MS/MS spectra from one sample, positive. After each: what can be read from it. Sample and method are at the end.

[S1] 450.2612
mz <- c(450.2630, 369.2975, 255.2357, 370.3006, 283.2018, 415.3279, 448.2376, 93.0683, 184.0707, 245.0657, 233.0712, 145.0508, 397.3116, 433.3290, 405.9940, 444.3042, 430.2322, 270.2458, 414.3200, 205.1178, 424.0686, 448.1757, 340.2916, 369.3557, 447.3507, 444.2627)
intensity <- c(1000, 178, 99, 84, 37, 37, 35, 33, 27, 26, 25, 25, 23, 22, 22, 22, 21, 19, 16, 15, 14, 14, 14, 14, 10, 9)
Best ion formula, uncertain: C20H42NaO7S+. The selected precursor is its M+1 isotope peak. RT 7.0 min.

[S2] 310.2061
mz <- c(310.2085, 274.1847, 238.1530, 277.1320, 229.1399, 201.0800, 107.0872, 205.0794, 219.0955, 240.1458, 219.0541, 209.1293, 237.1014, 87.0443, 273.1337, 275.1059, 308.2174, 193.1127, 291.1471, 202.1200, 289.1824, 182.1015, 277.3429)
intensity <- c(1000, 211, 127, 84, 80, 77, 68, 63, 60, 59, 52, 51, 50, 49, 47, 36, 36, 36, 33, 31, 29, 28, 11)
Losses from the precursor: 2 H2O to 274.1847. Fragments with one fitting formula: 107.0872 C8H11+, 87.0443 C4H7O2+. RT 7.0 min.

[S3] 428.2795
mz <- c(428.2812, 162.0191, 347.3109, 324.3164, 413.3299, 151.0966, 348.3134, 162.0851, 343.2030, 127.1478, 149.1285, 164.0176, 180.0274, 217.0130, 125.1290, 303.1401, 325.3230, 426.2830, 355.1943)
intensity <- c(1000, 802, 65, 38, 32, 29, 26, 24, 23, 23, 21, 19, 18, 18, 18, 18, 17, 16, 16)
Best ion formula, uncertain: C21H43NNaO4S+. RT 7.0 min.

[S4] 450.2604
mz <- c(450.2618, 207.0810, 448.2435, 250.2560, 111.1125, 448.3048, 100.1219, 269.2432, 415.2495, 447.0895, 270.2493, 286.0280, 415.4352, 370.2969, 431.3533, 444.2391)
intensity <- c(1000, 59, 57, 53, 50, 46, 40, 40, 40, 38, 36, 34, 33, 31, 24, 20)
Best ion formula, uncertain: C20H42NaO7S+. The selected precursor is its M+1 isotope peak. RT 7.0 min.

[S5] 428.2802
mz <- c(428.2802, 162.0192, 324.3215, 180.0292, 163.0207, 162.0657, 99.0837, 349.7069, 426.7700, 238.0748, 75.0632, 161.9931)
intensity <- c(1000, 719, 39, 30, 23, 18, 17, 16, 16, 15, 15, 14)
Best ion formula, uncertain: C21H43NNaO4S+. RT 7.0 min.

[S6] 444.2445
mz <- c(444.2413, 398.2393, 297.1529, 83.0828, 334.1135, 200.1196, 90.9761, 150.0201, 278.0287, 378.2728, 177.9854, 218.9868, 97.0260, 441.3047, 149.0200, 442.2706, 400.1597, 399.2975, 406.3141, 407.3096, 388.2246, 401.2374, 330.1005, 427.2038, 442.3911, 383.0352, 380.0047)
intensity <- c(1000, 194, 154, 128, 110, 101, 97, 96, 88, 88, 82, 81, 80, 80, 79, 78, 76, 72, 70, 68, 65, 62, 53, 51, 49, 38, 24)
Losses from the precursor: HNCO to 401.2374, CH2O2 to 398.2393. RT 7.1 min.

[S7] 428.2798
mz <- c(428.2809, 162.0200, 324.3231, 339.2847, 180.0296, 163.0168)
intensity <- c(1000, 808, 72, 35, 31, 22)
[M+Na]+ of C21H43NO4S; a weak lead is 2-[methyl(octadecanoyl)amino]ethanesulfonic acid, CCCCCCCCCCCCCCCCCC(=O)N(C)CCS(=O)(=O)O or something close to it. RT 7.1 min.
Peak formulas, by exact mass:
- 428.2809 C21H43NNaO4S+ (precursor)
- 339.2847 C19H40NaO3+ (loss of C2H3NOS)
- 324.3231 C21H42NO+
Structure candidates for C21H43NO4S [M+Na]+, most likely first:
- 2-[methyl(octadecanoyl)amino]ethanesulfonic acid, CCCCCCCCCCCCCCCCCC(=O)N(C)CCS(=O)(=O)O 0.51
- not listed 0.49

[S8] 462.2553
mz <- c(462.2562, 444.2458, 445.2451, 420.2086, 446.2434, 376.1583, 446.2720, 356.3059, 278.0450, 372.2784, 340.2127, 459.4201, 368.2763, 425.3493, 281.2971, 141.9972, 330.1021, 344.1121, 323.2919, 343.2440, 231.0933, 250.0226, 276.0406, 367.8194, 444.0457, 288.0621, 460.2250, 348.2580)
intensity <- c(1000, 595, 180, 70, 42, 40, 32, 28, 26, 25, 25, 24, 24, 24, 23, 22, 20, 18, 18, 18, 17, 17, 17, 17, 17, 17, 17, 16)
Losses from the precursor: H2O to 444.2458, C3H6 to 420.2086. RT 7.1 min.

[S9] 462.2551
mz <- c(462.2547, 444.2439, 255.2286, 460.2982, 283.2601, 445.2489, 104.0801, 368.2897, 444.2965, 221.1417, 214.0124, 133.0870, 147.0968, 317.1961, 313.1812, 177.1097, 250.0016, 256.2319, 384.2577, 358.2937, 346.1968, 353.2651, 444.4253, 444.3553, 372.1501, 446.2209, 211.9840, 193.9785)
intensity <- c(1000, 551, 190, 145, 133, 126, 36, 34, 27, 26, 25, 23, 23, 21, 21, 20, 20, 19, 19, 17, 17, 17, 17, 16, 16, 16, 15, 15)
Losses from the precursor: H2O to 444.2439. Fragments with one fitting formula: 104.0801 C3H10N3O+. Formula candidates: C23H36N5O3S+, score 0.08. RT 7.2 min.

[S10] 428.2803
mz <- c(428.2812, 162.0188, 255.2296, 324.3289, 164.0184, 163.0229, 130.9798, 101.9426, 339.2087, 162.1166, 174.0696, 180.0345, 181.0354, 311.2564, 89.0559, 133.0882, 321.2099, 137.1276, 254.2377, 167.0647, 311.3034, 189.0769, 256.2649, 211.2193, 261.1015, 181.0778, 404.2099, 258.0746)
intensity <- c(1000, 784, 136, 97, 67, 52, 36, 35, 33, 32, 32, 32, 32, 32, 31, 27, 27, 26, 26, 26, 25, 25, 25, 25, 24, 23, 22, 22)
Best ion formula, uncertain: C21H43NNaO4S+. This ion alone may not settle the call. RT 7.3 min.

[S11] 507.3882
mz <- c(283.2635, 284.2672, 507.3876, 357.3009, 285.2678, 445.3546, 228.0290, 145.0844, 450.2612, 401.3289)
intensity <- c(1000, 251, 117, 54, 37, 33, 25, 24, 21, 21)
Best ion formula, uncertain: C27H55O8+. RT 7.3 min.
Peak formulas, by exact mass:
- 507.3876 C27H55O8+ (precursor)
- 357.3009 C21H41O4+
- 283.2635 C18H35O2+
Structure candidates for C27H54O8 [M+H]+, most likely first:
- CCCCCCCCCCCCCCCC(=O)OCCOCC(O)COCCOCCOCCO (in silico) 0.14
- not listed 0.86

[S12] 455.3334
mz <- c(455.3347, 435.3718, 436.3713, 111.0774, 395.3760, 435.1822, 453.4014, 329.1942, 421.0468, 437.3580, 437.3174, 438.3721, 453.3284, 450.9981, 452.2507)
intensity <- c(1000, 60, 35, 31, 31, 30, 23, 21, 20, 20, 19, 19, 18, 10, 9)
Ion formula C24H48NaO6+; adduct and structure open. This ion alone may not settle the call. RT 7.3 min.

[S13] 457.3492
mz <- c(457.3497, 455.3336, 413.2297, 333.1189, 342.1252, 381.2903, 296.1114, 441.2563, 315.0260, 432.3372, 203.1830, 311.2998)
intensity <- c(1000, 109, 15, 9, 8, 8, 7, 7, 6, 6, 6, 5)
Best ion formula, uncertain: C26H49O6+. This scan alone may not settle the call. RT 7.4 min.

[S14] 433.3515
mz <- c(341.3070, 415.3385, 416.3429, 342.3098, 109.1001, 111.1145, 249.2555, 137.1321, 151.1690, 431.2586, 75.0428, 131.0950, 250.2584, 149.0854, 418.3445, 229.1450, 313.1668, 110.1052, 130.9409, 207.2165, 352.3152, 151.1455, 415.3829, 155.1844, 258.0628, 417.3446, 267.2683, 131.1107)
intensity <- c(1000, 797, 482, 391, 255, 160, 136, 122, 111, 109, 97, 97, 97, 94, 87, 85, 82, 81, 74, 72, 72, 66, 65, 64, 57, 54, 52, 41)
[M+H]+ of C24H48O6; a weak lead is 3-(2,3-Dihydroxypropoxy)-2-hydroxypropyl stearate, CCCCCCCCCCCCCCCCCC(=O)OCC(O)COCC(O)CO or something close to it. RT 7.4 min.
Peak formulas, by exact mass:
- 415.3385 C24H47O5+ (loss of H2O)
- 341.3070 C21H41O3+ (loss of C3H8O3)
- 267.2683 C18H35O+
- 229.1450 C12H21O4+
- 137.1321 C10H17+
- 109.1001 C8H13+
- 75.0428 C3H7O2+
Structure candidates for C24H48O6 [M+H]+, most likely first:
- 3-(2,3-Dihydroxypropoxy)-2-hydroxypropyl stearate, CCCCCCCCCCCCCCCCCC(=O)OCC(O)COCC(O)CO 0.34
- CC(C)CCCCCCCCCCCCCCC(=O)OCC(O)COCC(O)CO 0.11
- [2-(2,3-dihydroxypropoxy)-3-hydroxypropyl] octadecanoate, CCCCCCCCCCCCCCCCCC(=O)OCC(CO)OCC(O)CO 0.03
- not listed 0.52

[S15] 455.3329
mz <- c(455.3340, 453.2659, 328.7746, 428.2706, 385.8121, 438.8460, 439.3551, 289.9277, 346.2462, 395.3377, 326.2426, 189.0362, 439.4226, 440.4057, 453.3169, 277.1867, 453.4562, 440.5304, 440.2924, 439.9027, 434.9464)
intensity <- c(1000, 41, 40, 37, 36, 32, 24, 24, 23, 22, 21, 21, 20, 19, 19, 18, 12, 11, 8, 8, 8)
Ion formula C24H48NaO6+; adduct and structure open. This ion alone may not settle the call. RT 7.4 min.

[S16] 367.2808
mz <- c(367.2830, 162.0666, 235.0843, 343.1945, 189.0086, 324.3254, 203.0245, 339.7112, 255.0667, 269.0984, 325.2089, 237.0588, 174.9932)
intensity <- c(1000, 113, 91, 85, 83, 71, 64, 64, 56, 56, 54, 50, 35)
Best ion formula, uncertain: C20H40NaO4+. This ion alone may not settle the call. RT 7.4 min.

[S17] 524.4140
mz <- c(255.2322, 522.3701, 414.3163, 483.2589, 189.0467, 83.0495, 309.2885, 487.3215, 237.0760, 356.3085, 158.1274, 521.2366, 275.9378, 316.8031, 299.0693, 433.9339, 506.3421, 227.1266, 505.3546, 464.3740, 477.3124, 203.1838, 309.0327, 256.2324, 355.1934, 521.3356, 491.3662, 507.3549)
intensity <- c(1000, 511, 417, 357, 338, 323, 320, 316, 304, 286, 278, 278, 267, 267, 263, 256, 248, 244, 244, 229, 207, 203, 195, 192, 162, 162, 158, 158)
Ion formula C27H58NO8+; adduct and structure open. This scan alone may not settle the call. Much of the strong signal is not assigned to this ion. RT 7.5 min.

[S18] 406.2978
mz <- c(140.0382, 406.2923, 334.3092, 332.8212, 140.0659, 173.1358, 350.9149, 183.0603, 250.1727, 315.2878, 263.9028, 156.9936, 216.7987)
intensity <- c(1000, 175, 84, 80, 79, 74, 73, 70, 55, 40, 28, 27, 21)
Best ion formula, uncertain: C21H44NO4S+. Likely class: Fatty Acyls. This scan alone may not settle the call. RT 7.6 min.
Peak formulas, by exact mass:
- 315.2878 C19H39O3+ (loss of C2H5NOS)
- 173.1358 C10H21S+
- 140.0382 C3H10NO3S+
Structure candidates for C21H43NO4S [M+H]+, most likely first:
- 2-[methyl(octadecanoyl)amino]ethanesulfonic acid, CCCCCCCCCCCCCCCCCC(=O)N(C)CCS(=O)(=O)O 0.32
- not listed 0.68

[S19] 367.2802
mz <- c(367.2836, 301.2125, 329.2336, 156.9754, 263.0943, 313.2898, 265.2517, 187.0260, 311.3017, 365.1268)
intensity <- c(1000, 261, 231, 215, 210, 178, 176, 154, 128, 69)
Best ion formula, uncertain: C20H40NaO4+. This ion alone may not settle the call. RT 7.6 min.

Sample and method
Organism or sample type: Homo sapiens
Instrument: maXis
Clinical group: healthy
Material: facial skin swab
Extract: ethanol-water 1:1
Method: C18 reverse phase, ESI positive, maXis
Title: Shiseido skin samples
